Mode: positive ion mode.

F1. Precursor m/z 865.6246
mz:109.065 ab:6 C7H9O+, mz:123.081 ab:10 C8H11O+, mz:219.175 ab:7, mz:259.169 ab:8 C17H23O2+, mz:265.182 ab:6, mz:857.387 ab:5, mz:865.621 ab:999 precursor
What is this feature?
Tentatively CCCCCCCCCCCCCCCCCCOCCOCCOCCOCCOCCOCCOCCOCCOCCOCCOCCOCCOCCO or a related isomer (C44H90O14, [M+Na]+). This ion alone may not settle the call. Estimated probability 0.50. Observed at 10.8 min.

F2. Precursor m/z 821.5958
mz:97.065 ab:5 C6H9O+, mz:123.081 ab:10 C8H11O+, mz:219.174 ab:10 C15H23O+, mz:259.171 ab:6, mz:371.259 ab:5 C24H35O3+, mz:821.596 ab:999 precursor
Identity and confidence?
Ion C42H86NaO13+, likely [M+Na]+ of C42H86O13; structure open. This ion alone may not settle the call. Estimated probability 0.87. Observed at 10.8 min.

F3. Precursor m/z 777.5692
mz:59.049 ab:7 C3H7O+, mz:81.070 ab:7 C6H9+, mz:95.085 ab:6 C7H11+, mz:97.065 ab:6 C6H9O+, mz:109.065 ab:8 C7H9O+, mz:109.101 ab:7 C8H13+, mz:111.080 ab:7 C7H11O+, mz:115.075 ab:7 C6H11O2+, mz:117.091 ab:12 C6H13O2+, mz:123.080 ab:20 C8H11O+, mz:137.097 ab:6 C9H13O+, mz:149.096 ab:6 C10H13O+, mz:155.106 ab:9 C9H15O2+, mz:199.112 ab:9 C14H15O+, mz:207.138 ab:7 C13H19O2+, mz:219.175 ab:9, mz:259.168 ab:5 C17H23O2+, mz:266.183 ab:5, mz:299.062 ab:6, mz:334.101 ab:6, mz:355.071 ab:11, mz:356.069 ab:6, mz:357.068 ab:8, mz:359.030 ab:7, mz:360.029 ab:7, mz:361.026 ab:7, mz:433.276 ab:6 C20H42NaO8+, mz:777.569 ab:999 precursor
Identity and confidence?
Ion C40H82NaO12+, likely [M+Na]+ of C40H82O12; structure open. This ion alone may not settle the call. Estimated probability 0.74. Observed at 10.8 min.

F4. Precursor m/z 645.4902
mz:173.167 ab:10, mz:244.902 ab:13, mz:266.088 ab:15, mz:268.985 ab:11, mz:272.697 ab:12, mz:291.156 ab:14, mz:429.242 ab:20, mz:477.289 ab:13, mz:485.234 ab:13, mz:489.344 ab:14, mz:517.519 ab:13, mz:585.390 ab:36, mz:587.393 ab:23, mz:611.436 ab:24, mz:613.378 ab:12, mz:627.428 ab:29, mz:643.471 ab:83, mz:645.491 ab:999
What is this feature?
Tentative composition C34H70NaO9+. This ion alone may not settle the call. Observed at 10.9 min.

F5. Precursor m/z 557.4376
mz:219.174 ab:7 C15H23O+, mz:289.160 ab:6, mz:293.208 ab:6, mz:333.188 ab:18 C14H30NaO7+, mz:555.409 ab:12, mz:557.438 ab:999 precursor
Annotation?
Tentative composition C30H62NaO7+. Estimated probability 0.51. Observed at 10.9 min.

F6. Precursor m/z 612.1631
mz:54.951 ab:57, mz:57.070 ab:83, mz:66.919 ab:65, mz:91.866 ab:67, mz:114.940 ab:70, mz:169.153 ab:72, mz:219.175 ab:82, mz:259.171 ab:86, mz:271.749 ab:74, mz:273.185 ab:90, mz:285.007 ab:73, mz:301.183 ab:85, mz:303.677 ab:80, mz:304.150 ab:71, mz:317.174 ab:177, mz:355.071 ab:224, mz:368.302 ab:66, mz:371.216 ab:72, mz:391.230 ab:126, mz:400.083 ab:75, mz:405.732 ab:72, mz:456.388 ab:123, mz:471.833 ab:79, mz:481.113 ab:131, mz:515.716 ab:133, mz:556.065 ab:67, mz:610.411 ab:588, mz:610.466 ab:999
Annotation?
Likely siloxane background ion. A better scan would help confirm this. Estimated probability 0.93. Observed at 10.9 min.

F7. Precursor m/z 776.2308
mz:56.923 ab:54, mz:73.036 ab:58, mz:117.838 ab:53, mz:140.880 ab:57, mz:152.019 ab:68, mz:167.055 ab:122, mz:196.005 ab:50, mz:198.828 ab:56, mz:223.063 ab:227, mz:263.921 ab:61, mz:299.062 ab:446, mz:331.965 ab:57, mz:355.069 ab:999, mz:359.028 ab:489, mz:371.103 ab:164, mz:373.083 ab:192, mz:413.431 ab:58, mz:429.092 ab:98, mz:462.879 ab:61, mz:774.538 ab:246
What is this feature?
Likely siloxane background ion. Estimated probability 0.95. Observed at 11.0 min.

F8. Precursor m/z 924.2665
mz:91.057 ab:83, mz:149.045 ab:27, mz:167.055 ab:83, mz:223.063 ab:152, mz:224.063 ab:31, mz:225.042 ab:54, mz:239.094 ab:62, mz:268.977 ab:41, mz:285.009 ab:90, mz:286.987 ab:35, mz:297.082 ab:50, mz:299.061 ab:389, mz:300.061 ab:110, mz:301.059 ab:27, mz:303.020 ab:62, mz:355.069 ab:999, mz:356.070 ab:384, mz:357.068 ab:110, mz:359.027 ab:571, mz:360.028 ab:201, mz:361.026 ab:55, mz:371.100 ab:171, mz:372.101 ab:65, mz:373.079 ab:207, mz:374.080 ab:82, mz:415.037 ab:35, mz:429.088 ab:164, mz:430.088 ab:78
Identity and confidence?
Likely siloxane background ion. Estimated probability 0.95. Observed at 11.0 min.

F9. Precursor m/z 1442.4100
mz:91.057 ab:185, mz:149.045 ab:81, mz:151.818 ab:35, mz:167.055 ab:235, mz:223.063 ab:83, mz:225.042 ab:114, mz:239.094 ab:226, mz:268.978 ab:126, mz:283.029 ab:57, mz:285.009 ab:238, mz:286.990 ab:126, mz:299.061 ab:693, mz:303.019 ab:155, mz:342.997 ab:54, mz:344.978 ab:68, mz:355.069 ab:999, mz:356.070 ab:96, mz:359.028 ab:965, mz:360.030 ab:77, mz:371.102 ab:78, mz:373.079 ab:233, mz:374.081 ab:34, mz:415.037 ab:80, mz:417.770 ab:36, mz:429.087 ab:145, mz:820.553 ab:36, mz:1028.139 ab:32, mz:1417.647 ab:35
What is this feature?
Likely siloxane background ion. Estimated probability 0.95. Observed at 11.1 min.

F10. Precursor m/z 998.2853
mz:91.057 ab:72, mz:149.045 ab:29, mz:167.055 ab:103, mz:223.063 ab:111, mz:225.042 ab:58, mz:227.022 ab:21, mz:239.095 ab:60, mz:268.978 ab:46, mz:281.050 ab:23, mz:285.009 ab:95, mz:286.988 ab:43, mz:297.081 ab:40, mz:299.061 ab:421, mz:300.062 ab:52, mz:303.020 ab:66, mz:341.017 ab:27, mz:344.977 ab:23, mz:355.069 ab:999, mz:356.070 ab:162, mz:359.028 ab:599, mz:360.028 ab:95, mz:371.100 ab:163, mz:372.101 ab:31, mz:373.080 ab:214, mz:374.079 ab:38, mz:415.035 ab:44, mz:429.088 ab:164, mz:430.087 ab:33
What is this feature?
Likely siloxane background ion. Estimated probability 0.95. Observed at 11.2 min.

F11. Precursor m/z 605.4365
mz:167.055 ab:12, mz:341.265 ab:999 C18H38NaO4+, mz:342.269 ab:165, mz:603.465 ab:73, mz:605.438 ab:796 precursor
What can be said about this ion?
Tentative composition C34H62NaO7+. This ion alone may not settle the call. Estimated probability 0.53. Observed at 11.2 min.

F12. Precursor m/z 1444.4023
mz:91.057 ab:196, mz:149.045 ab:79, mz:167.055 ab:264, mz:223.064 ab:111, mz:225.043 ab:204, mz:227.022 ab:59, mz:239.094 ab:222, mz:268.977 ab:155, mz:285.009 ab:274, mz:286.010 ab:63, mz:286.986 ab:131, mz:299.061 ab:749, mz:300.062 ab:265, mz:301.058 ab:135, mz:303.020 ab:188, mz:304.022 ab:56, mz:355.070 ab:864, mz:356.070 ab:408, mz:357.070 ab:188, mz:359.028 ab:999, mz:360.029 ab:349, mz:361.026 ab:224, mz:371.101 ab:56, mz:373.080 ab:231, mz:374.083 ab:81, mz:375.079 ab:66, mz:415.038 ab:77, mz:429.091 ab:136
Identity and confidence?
Likely siloxane background ion. Estimated probability 0.95. Observed at 11.3 min.

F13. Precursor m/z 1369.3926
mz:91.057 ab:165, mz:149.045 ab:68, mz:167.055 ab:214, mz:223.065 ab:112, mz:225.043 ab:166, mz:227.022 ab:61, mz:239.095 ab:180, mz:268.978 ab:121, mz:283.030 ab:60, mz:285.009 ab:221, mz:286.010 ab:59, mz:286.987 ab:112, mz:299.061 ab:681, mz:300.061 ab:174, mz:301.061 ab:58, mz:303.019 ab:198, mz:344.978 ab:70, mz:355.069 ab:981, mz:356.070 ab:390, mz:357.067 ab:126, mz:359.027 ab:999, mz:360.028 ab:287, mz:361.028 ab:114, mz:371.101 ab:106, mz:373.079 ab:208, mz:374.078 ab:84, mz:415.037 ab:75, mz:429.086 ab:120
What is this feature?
Likely siloxane background ion. Estimated probability 0.95. Observed at 11.3 min.

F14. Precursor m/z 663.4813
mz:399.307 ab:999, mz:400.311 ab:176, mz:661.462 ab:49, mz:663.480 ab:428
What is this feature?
Tentative composition C36H66N2NaO7+. What was isolated is the M+2 isotope of that ion. Estimated probability 0.59. Observed at 11.3 min.

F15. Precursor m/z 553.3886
mz:263.198 ab:56 C15H28NaO2+, mz:313.180 ab:999 C15H30NaO3S+, mz:314.183 ab:153, mz:315.177 ab:17, mz:551.363 ab:58, mz:551.629 ab:20, mz:551.703 ab:37, mz:553.387 ab:188 precursor
What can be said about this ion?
Ion C30H58NaO5S+, likely [M+Na]+ of C30H58O5S; structure open. Estimated probability 0.71. Observed at 11.5 min.
Structure candidates for C30H58O5S [M+Na]+, most likely first: Didodecyl 3,3'-sulphinylbispropionate, CCCCCCCCCCCCOC(=O)CC[S+]([O-])CCC(=O)OCCCCCCCCCCCC, p=0.37; something else, p=0.63

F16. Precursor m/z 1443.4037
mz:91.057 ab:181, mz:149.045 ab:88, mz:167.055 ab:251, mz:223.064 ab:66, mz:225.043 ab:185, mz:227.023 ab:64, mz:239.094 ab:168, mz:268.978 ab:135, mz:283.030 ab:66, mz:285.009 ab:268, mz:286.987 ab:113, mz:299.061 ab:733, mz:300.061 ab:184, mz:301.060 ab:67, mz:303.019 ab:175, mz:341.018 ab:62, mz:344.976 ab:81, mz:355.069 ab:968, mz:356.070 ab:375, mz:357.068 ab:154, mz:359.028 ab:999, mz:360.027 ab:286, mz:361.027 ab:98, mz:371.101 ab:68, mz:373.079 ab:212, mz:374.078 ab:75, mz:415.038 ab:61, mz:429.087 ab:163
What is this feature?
Likely siloxane background ion. Estimated probability 0.95. Observed at 11.5 min.

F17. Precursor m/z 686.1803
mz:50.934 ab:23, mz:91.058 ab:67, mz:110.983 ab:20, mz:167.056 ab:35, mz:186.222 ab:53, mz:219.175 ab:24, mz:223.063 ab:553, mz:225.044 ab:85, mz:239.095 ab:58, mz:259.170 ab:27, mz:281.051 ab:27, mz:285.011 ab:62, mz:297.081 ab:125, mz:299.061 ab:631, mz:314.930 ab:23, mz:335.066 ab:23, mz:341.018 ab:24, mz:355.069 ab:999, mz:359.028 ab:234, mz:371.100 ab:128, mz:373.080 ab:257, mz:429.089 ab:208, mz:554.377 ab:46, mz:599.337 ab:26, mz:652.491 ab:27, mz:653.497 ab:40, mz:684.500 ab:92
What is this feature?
Likely siloxane background ion. Estimated probability 0.95. Observed at 11.6 min.

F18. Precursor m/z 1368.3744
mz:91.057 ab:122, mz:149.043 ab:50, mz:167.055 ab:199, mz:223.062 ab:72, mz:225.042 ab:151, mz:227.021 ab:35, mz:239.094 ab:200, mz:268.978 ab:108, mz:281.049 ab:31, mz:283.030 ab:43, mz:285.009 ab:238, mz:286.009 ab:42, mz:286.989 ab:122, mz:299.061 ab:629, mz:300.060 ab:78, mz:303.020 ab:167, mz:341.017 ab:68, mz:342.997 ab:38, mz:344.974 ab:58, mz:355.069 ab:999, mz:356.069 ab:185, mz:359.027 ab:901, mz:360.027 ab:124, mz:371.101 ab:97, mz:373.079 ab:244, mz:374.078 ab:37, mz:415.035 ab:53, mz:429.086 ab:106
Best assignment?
Likely siloxane background ion. Estimated probability 0.95. Observed at 11.6 min.

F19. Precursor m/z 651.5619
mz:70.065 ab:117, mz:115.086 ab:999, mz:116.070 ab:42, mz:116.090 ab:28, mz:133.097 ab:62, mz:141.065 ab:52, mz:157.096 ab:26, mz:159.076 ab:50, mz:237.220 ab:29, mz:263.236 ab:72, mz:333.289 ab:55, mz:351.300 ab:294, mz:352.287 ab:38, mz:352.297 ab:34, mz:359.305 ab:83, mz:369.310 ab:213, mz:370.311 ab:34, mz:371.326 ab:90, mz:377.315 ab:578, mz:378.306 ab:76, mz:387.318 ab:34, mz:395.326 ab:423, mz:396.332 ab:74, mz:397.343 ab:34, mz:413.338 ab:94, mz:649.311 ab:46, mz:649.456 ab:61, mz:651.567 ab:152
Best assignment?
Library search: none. Formula: undetermined. Small ions: 159.076 C6H11N2O3+, 141.065 C6H9N2O2+, 133.097 C5H13N2O2+, 115.086 C5H11N2O+, 70.065 C4H8N+. Observed at 11.8 min.

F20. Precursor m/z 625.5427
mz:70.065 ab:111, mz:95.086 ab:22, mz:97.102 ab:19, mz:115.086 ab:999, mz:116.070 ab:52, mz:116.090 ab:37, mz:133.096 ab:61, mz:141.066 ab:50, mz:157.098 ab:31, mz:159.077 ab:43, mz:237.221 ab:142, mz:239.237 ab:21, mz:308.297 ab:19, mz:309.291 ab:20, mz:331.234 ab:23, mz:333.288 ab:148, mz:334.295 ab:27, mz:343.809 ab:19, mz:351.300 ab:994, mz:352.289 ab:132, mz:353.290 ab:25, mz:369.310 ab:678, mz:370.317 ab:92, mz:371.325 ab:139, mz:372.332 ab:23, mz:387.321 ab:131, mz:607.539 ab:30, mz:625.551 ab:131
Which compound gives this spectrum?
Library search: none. Formula: undetermined. Small ions: 133.096 C5H13N2O2+, 116.070 C5H10NO2+, 115.086 C5H11N2O+, 70.065 C4H8N+. Observed at 11.8 min.

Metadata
MS platform: LTQ Orbitrap Elite
Method: HCD 25 fragmentation
Run type: blank
Study: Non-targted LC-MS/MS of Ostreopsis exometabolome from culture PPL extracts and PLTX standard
